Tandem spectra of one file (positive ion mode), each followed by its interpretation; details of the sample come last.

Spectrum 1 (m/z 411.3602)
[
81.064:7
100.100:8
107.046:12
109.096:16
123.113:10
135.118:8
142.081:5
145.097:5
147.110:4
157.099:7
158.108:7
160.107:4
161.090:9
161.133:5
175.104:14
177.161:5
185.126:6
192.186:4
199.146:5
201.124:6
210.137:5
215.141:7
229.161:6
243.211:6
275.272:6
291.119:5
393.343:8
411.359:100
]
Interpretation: Composition C29H47O+; not identified further. This scan alone may not settle the call. Retention 11.7 min.

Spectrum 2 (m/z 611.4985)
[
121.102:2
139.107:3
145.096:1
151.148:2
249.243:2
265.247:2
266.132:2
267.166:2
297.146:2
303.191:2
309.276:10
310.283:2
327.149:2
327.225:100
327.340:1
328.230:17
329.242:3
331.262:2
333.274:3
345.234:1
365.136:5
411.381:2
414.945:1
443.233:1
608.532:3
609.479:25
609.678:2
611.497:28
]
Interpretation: Tentative composition C38H68NaO4+. This ion alone may not settle the call. Some main peaks are unassigned, so the spectrum may be mixed. Retention 11.7 min.

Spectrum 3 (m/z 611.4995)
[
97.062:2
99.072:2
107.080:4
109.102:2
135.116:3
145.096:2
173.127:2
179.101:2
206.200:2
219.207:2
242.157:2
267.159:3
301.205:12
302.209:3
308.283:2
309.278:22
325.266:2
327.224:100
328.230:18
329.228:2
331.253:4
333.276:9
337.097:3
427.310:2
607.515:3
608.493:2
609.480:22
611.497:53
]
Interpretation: Tentative composition C38H68NaO4+. This scan alone may not settle the call. Some main peaks are unassigned, so the spectrum may be mixed. Retention 11.8 min.

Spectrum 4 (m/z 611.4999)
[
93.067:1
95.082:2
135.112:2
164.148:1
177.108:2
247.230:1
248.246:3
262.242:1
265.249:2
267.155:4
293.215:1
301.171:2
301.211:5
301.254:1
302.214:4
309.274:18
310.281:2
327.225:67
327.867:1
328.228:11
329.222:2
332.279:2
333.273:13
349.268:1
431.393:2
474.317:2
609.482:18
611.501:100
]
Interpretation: Tentative composition C38H68NaO4+. This scan alone may not settle the call. Retention 11.8 min.

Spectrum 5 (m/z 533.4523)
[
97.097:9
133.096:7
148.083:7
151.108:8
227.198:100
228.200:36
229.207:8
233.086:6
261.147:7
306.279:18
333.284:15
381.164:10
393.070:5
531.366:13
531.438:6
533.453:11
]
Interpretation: Tentative composition C32H62NaO4+. This ion alone may not settle the call. Some main peaks are unassigned, so the spectrum may be mixed. Retention 11.8 min.

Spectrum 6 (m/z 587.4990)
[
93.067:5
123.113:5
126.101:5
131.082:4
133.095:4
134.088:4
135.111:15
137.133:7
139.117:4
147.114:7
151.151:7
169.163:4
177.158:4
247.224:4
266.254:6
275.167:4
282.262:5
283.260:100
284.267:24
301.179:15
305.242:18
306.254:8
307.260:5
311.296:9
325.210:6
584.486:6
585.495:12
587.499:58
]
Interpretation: Fragments: 307.260 C18H36NaO2+, 137.133 C10H17+. Tentative composition C36H68NaO4+. Some main peaks are unassigned, so the spectrum may be mixed. Retention 12.0 min.

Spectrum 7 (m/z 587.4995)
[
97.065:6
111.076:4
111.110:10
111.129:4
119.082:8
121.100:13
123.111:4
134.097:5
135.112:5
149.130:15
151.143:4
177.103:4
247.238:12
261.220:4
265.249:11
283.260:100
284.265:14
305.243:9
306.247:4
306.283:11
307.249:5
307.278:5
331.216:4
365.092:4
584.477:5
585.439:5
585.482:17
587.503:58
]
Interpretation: Assigned ions: 305.243 C18H34NaO2+, 265.249 C16H34NaO+, 97.065 C6H9O+. Composition C36H68NaO4+; not identified further. Retention 12.0 min.

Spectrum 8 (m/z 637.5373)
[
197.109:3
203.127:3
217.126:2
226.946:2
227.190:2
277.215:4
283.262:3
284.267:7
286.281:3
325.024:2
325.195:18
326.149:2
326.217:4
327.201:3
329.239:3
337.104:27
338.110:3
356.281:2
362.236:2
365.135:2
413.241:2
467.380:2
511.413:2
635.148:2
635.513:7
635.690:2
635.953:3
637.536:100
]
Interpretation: Tentative composition C39H73O6+. This scan alone may not settle the call. Retention 12.0 min.

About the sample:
Organism: Homo sapiens
Acquired on: maXis
Study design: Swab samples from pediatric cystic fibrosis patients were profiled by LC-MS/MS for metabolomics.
Method: maXis LC-MS/MS
Clinical group: pediatric cystic fibrosis
Dataset: Pediatric CF samples
